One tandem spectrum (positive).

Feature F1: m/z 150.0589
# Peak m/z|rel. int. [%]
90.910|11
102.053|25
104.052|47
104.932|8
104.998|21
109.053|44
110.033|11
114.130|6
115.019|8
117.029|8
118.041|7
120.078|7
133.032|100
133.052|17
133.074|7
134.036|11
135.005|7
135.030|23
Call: C5H12NO2S+; most likely C5H11NO2S as [M+H]+. No structure assigned. Elutes at 0.4 min.

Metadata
Organism listed for the study: Mus musculus
Instrument: maXis
Study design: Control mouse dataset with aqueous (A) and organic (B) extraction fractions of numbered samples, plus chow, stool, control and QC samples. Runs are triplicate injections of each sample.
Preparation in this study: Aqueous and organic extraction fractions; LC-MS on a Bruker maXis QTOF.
Extract: aqueous
Material: chow diet
Title: Mouse dataset
Keywords: Mouse
